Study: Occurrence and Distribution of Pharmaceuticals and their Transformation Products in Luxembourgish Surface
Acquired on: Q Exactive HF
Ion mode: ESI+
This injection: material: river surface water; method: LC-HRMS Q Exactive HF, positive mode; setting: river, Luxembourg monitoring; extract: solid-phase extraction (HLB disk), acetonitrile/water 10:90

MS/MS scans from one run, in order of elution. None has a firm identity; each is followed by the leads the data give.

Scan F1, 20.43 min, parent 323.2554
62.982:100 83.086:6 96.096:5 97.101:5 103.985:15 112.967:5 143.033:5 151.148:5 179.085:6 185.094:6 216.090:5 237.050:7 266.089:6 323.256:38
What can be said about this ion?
By mass alone: 97.101 C7H13+, 83.086 C6H11+. No formula scored well. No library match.

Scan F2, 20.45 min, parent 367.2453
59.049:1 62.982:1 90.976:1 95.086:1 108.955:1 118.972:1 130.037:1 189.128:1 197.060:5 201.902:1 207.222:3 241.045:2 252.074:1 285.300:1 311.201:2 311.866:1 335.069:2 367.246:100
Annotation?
By mass alone: 95.086 C7H11+, 59.049 C3H7O+. No formula scored well. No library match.

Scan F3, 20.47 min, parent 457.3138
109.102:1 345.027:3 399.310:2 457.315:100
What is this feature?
Ion formula probably C23H46NaO7+. This scan alone may not settle the call.

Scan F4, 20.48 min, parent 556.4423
57.070:3 59.049:3 71.086:6[C5H11+] 85.101:4[C6H13+] 87.044:4 89.060:100[C4H9O2+] 133.086:65[C6H13O3+] 177.113:12[C8H17O4+]
Identity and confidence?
[M+NH4]+ of C28H58O9; a weak lead is Octaethylene glycol monododecyl ether, CCCCCCCCCCCCOCCOCCOCCOCCOCCOCCOCCOCCO or something close to it. Class: Organooxygen compounds. Estimated probability 0.56.
Ranked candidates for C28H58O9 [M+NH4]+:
- Octaethylene glycol monododecyl ether, CCCCCCCCCCCCOCCOCCOCCOCCOCCOCCOCCOCCO (0.56)
- not listed (0.44)

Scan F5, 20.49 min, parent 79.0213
61.011:23[C2H5S+ loss of H2O] 62.019:6 62.990:2 63.998:66 79.021:100[C2H7OS+ precursor]
Best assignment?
Best structure, with high confidence: Dimethyl sulfoxide, C[S+](C)[O-] (C2H6OS, [M+H]+). Estimated probability 0.90.
Ranked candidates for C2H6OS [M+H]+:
- Dimethyl sulfoxide, C[S+](C)[O-] (0.90)
- not listed (0.10)

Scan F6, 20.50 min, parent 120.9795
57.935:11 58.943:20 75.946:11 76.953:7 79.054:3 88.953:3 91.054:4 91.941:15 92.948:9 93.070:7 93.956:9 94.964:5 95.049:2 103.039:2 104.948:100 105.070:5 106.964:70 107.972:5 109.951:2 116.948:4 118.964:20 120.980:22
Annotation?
Reads as inorganic or metal-containing ion. Estimated probability 0.80.

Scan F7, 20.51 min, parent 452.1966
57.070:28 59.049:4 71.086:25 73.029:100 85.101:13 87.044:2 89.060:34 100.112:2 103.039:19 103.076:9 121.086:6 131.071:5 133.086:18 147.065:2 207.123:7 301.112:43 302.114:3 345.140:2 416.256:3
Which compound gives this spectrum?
Formula candidates: C19H36NO7P2+ (98% of fragment height). The first would be C19H35NO7P2 as [M+H]+. Under C19H36NO7P2+: main product ions: 301.112 C14H23O3P2+, 133.086 C6H13O3+, 131.071 C6H11O3+, 121.086 C5H13O3+, 103.076 C5H11O2+, 103.039 C4H7O3+, 89.060 C4H9O2+, 85.101 C6H13+, 73.029 C3H5O2+, 71.086 C5H11+, 59.049 C3H7O+, 57.070 C4H9+. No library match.

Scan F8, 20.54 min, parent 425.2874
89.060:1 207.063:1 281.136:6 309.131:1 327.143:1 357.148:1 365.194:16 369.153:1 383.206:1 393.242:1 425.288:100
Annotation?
The ion is C22H42NaO6+. Another ion of the same compound would help confirm this.

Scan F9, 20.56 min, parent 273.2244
55.055:96[C4H7+] 57.070:100[C4H9+] 62.990:43[CH3OS+] 69.070:8[C5H9+] 71.086:68[C5H11+] 81.070:3 83.086:6[C6H11+] 85.101:36[C6H13+] 87.027:16[C4H7S+] 90.977:5 97.101:7[C7H13+] 105.037:65[C4H9OS+] 129.018:5 157.102:3 213.128:4 217.162:5[C12H25OS+ loss of C4H8] 219.178:13[C12H27OS+ loss of C4H6] 227.180:14 255.175:27 255.211:5 273.224:90[C16H33OS+ precursor]
Which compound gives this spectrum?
C16H33OS+; most likely C16H32OS as [M+H]+. No structure assigned. Estimated probability 0.79.

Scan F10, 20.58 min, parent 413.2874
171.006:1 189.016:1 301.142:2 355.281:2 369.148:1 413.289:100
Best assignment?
The ion is C21H42NaO6+. Another ion of the same compound would help confirm this.

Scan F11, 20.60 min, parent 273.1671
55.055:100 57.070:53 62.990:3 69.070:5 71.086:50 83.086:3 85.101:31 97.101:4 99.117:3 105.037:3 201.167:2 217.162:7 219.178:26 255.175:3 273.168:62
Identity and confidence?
By mass alone: 85.101 C6H13+, 71.086 C5H11+, 69.070 C5H9+, 57.070 C4H9+, 55.055 C4H7+. Formula candidates: C18H25S+ (78% of fragment height); C12H26NaO5+ (71% of fragment height). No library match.

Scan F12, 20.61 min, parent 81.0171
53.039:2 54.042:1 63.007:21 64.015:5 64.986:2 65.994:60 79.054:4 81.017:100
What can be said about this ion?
Losses from the precursor: H2O to 63.007. No formula scored well. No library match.

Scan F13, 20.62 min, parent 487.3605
57.070:1[C4H9+] 89.060:1 466.301:1 487.361:100[C25H52NaO7+ precursor]
What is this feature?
C25H52NaO7+; most likely C25H52O7 as [M+Na]+. No structure assigned. Class: Organooxygen compounds. Another ion of the same compound would help confirm this. Estimated probability 0.88.

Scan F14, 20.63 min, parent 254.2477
57.070:38[C4H9+] 69.070:55[C5H9+] 71.086:26[C5H11+] 81.070:29[C6H9+] 83.086:85[C6H11+] 95.086:33[C7H11+] 97.065:23[C6H9O+] 97.101:64[C7H13+] 100.076:33[C5H10NO+] 109.101:25[C8H13+] 111.080:21[C7H11O+] 111.117:30[C8H15+] 114.092:34[C6H12NO+] 121.101:30[C9H13+] 123.117:23[C9H15+] 128.107:24[C7H14NO+] 135.117:39[C10H15+] 149.133:33 163.148:22 219.211:65[C16H27+ loss of H2O + NH3] 237.222:42[C16H29O+ loss of NH3] 254.248:100[C16H32NO+ precursor]
Annotation?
C16H32NO+; most likely C16H31NO as [M+H]+. No structure assigned. Class: Fatty Acyls. Estimated probability 0.75.

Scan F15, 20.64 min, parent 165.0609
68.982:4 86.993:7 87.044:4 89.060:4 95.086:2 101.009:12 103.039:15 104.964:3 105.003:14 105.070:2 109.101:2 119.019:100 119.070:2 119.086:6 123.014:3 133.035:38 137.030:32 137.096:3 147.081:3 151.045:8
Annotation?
Reads as magnesium adduct ion (MgC4H13O5+). Estimated probability 0.94.

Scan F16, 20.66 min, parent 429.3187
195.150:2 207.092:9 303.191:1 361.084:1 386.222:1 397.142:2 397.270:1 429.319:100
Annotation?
Ion formula probably C22H46NaO6+. Another ion of the same compound would help confirm this.

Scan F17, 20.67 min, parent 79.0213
61.011:21[C2H5S+ loss of H2O] 62.019:5 62.990:2 63.998:64 79.021:100[C2H7OS+ precursor]
What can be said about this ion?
Best structure, with high confidence: Dimethyl sulfoxide, C[S+](C)[O-] (C2H6OS, [M+H]+). Estimated probability 0.90.
Ranked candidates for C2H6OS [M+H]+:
- Dimethyl sulfoxide, C[S+](C)[O-] (0.90)
- not listed (0.10)

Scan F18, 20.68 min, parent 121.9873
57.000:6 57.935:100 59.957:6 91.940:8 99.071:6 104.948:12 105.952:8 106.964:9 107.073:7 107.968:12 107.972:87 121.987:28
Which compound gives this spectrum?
Reads as inorganic or metal-containing ion. Estimated probability 0.80.

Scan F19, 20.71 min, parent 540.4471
57.070:85[C4H9+] 59.049:12[C3H7O+] 69.070:9[C5H9+] 71.086:100[C5H11+] 73.065:11[C4H9O+] 83.086:6[C6H11+] 85.101:63[C6H13+] 87.044:14[C4H7O2+] 89.060:78 97.101:4 99.117:11[C7H15+] 103.039:20[C4H7O3+] 103.076:7[C5H11O2+] 111.117:7[C8H15+] 113.133:9[C8H17+] 117.091:9[C6H13O2+] 129.091:3 131.070:3 133.086:46 177.112:11 479.350:3 480.354:46
What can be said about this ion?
[M+NH4]+ of C28H58O8; a weak lead is CCCCCCCCCCCCCCOCCOCCOCCOCCOCCOCCOCCO or something close to it. Class: Organooxygen compounds. Estimated probability 0.52.
Ranked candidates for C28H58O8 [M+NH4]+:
- CCCCCCCCCCCCCCOCCOCCOCCOCCOCCOCCOCCO (0.48)
- not listed (0.52)

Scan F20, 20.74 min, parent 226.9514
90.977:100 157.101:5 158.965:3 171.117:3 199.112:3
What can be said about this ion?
Reads as salt cluster ion (C3HO4F3Na3+). Estimated probability 0.97.

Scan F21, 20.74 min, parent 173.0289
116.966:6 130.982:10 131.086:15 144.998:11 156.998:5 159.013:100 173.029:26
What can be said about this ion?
Losses from the precursor: C2H4 to 144.998. No formula scored well. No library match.

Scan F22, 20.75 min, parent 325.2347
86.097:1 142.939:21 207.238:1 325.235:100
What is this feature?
The ion is C17H34NaO4+. Another ion of the same compound would help confirm this.
